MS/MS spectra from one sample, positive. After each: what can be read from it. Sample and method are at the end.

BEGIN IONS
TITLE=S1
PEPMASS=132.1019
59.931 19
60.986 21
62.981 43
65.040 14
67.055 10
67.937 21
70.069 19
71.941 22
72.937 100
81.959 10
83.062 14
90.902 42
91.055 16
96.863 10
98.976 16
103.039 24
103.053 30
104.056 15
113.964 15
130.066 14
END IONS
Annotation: Ion formula C6H14NO2+; adduct and structure open. Some main peaks are unassigned, so the spectrum may be mixed. Eluted at 3.4 min.

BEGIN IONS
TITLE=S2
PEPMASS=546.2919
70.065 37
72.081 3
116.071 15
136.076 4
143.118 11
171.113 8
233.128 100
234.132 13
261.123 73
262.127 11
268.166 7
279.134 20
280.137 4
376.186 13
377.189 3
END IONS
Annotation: [M+H]+ of C27H39N5O7; a weak lead is CC(N)C(=O)NC(C(=O)N1CCCC1C(=O)NC(Cc1ccc(O)cc1)C(=O)N1CCCC1C(=O)O)C(C)C or something close to it. Class: Polypeptides. Eluted at 3.9 min.
Fragment ions: 70.065 C4H8N+; 116.071 C5H10NO2+; 136.076 C8H10NO+; 143.118 C7H15N2O+; 171.113 C8H15N2O2+; 233.128 C13H17N2O2+; 261.123 C14H17N2O3+; 268.166 C13H22N3O3+; 279.134 C14H19N2O4+
Candidates for C27H39N5O7 [M+H]+, with the chance of each: CC(N)C(=O)NC(C(=O)N1CCCC1C(=O)NC(Cc1ccc(O)cc1)C(=O)N1CCCC1C(=O)O)C(C)C, p=55%; none of these, p=45%

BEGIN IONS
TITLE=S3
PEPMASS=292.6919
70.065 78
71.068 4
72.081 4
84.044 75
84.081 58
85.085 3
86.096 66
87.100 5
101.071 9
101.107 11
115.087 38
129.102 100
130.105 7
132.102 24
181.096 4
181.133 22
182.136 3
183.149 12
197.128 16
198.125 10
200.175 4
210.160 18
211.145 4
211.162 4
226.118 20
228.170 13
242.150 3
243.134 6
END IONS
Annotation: Fragments with one fitting formula: 86.096 C5H12N+, 84.081 C5H10N+, 84.044 C4H6NO+, 70.065 C4H8N+. Possible markers: 86.096 (leucine or isoleucine immonium), 84.081 (lysine or pipecolate immonium), 84.044 (glutamate or glutamine fragment). Eluted at 3.4 min.

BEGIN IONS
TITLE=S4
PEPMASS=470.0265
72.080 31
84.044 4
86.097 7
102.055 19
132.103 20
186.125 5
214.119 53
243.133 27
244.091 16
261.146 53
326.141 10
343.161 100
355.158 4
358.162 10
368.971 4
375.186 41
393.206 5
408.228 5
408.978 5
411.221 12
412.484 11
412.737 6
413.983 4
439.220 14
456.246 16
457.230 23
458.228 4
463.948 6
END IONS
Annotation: Fragments with one fitting formula: 132.103 C6H14NO2+, 102.055 C4H8NO2+, 86.097 C5H12N+, 72.080 C4H10N+. Eluted at 2.2 min.

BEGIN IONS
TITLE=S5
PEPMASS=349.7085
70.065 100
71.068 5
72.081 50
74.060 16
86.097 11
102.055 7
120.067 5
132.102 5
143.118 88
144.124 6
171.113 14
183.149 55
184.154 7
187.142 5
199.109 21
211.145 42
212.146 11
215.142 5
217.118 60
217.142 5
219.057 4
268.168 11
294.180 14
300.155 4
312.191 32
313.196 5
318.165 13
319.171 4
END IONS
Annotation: Fragments with one fitting formula: 102.055 C4H8NO2+, 86.097 C5H12N+, 74.060 C3H8NO+, 72.081 C4H10N+, 70.065 C4H8N+. Possible markers: 70.065 (proline immonium). Eluted at 3.8 min.

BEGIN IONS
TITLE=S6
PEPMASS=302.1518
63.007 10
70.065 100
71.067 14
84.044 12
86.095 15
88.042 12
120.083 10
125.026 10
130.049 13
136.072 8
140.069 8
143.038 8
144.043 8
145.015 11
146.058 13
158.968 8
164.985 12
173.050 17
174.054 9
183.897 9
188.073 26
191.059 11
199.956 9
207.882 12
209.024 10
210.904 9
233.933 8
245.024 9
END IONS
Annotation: Fragments with one fitting formula: 70.065 C4H8N+. Possible markers: 70.065 (proline immonium). Formula candidates: C14H25NO4P+ (score 0.29, explains 46%). Eluted at 2.8 min.

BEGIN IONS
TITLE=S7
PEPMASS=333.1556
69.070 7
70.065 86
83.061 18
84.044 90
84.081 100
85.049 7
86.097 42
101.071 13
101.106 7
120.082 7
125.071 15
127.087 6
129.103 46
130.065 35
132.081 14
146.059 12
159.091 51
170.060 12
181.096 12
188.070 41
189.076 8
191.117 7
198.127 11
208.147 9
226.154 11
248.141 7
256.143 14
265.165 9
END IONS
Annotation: Best ion formula, uncertain: C16H21N4O4+. Eluted at 2.2 min.
Fragment ions: 69.070 C5H9+; 70.065 C4H8N+; 83.061 C4H7N2+; 84.044 C4H6NO+; 84.081 C5H10N+; 86.097 C5H12N+; 101.071 C4H9N2O+; 120.082 C8H10N+; 125.071 C6H9N2O+; 127.087 C6H11N2O+; 129.103 C6H13N2O+; 130.065 C9H8N+; 132.081 C9H10N+; 146.059 C7H6N4+•; 159.091 C10H11N2+ loss of C6H10N2O4; 170.060 C11H8NO+ loss of C5H13N3O3; 181.096 C9H13N2O2+ loss of C7H8N2O2; 188.070 C11H10NO2+ loss of C5H11N3O2; 191.117 C11H15N2O+ loss of C5H6N2O3; 198.127 C14H16N+ loss of C2H5N3O4; 248.141 C13H18N3O2+ loss of C3H3NO2
Candidates for C16H20N4O4 [M+H]+, with the chance of each: Glutaminyl-tryptophan, NC(=O)CCC(N)C(=O)NC(Cc1c[nH]c2ccccc12)C(=O)O, p=22%; NC(=O)C(N)CCC(=O)NC(Cc1c[nH]c2ccccc12)C(=O)O, p=14%; tryptophylglutamine, NC(=O)CCC(NC(=O)C(N)Cc1c[nH]c2ccccc12)C(=O)O, p=3%; none of these, p=61%

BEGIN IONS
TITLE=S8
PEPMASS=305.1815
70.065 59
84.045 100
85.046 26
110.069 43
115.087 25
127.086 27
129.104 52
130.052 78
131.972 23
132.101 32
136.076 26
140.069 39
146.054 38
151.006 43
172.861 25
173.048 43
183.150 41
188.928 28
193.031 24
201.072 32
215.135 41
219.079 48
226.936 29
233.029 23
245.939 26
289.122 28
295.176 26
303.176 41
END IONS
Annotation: Fragments with one fitting formula: 129.104 C6H13N2O+, 115.087 C5H11N2O+, 84.045 C4H6NO+, 70.065 C4H8N+. Possible markers: 84.045 (glutamate or glutamine fragment), 70.065 (proline immonium). Eluted at 3.0 min.

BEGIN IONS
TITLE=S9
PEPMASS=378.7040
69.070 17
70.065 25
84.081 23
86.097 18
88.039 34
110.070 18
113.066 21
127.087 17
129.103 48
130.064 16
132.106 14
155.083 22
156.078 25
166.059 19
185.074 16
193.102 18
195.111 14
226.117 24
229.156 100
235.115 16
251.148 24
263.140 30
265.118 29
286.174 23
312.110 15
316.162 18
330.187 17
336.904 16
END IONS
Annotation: Fragments with one fitting formula: 88.039 C3H6NO2+, 86.097 C5H12N+, 84.081 C5H10N+, 70.065 C4H8N+, 69.070 C5H9+. Possible markers: 86.097 (leucine or isoleucine immonium), 84.081 (lysine or pipecolate immonium), 70.065 (proline immonium). Eluted at 2.4 min.

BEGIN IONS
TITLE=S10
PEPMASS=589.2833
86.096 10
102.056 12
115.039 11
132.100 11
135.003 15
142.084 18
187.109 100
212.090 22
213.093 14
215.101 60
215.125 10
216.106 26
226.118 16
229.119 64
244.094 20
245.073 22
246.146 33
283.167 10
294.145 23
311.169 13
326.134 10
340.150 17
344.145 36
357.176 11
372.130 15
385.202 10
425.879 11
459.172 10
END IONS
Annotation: Best ion formula, uncertain: C24H41N6O11+. Eluted at 3.1 min.
Fragment ions: 86.096 C5H12N+; 102.056 C4H8NO2+; 115.039 C5H7O3+; 135.003 C2H3N2O5+; 187.109 C8H15N2O3+; 213.093 C14H13O2+; 215.101 C7H13N5O3+•; 215.125 C7H15N6O2+; 244.094 C9H14N3O5+; 246.146 C10H20N3O4+; 311.169 C9H23N6O6+; 340.150 C15H22N3O6+; 344.145 C14H22N3O7+; 372.130 C16H22NO9+; 459.172 C18H27N4O10+ loss of C6H14N2O

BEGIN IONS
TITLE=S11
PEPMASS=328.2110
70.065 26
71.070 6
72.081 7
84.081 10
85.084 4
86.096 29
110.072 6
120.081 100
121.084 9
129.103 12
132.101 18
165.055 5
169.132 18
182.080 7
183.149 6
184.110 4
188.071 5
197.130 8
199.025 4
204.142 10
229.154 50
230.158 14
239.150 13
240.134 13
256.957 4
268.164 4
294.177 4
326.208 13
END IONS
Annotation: Fragments with one fitting formula: 120.081 C8H10N+, 86.096 C5H12N+, 84.081 C5H10N+, 72.081 C4H10N+, 70.065 C4H8N+. Possible markers: 120.081 (phenylalanine immonium), 86.096 (leucine or isoleucine immonium), 70.065 (proline immonium). Eluted at 2.2 min.

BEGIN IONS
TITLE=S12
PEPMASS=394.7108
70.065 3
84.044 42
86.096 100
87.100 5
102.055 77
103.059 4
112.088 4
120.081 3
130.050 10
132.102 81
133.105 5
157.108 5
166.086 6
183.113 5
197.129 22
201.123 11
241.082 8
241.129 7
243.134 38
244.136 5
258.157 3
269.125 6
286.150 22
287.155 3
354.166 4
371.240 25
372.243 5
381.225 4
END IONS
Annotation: Fragments with one fitting formula: 130.050 C5H8NO3+, 102.055 C4H8NO2+, 86.096 C5H12N+, 84.044 C4H6NO+. Possible markers: 86.096 (leucine or isoleucine immonium), 84.044 (glutamate or glutamine fragment). Eluted at 3.7 min.

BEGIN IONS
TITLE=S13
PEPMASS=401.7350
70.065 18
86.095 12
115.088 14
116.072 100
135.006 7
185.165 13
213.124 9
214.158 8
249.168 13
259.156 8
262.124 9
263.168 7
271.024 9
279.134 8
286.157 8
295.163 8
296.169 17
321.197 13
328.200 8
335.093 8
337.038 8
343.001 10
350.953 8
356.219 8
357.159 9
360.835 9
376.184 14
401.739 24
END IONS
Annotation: Fragments with one fitting formula: 116.072 C5H10NO2+, 115.088 C5H11N2O+, 70.065 C4H8N+. Possible markers: 70.065 (proline immonium). Eluted at 2.6 min.

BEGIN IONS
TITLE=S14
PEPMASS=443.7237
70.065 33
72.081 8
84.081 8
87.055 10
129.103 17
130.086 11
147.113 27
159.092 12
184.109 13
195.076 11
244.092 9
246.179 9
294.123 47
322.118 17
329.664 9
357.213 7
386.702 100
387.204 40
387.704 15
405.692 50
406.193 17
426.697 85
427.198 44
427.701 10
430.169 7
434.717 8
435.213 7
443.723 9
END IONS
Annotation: Losses from the precursor: NH3 to 426.697. Fragments with one fitting formula: 159.092 C10H11N2+, 147.113 C6H15N2O2+, 87.055 C3H7N2O+, 84.081 C5H10N+, 72.081 C4H10N+, 70.065 C4H8N+. Possible markers: 70.065 (proline immonium). Eluted at 3.7 min.

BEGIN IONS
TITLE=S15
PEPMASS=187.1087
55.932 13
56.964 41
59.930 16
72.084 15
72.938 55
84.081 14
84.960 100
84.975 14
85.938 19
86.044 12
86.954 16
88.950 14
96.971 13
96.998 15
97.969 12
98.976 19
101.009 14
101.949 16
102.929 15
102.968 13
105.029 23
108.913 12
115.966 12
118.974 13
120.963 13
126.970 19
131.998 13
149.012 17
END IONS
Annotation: Fragments with one fitting formula: 84.081 C5H10N+. Eluted at 2.8 min.

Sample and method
Organism: Penicillium atramentosum
Instrument: impact
Preparation in this study: Fungi grown alone on cheese curd agar; UPLC C18 gradient 10-100% acetonitrile over 12 min, held at 100% for 2 min; MS2 on qTOF (Bruker impact).
Study design: Cheese-rind fungi were grown alone as monocultures on cheese curd agar and profiled by MS2 metabolomics. The design compares the metabolite profiles of different fungal species and strains, with a methanol blank run alongside.
Treatment: monoculture (no partner)
Medium: cheese curd agar
Strain: RS17
Project: Fungi IKproject pooledbiologicalreplicates MS2
Keywords: fungi
Repository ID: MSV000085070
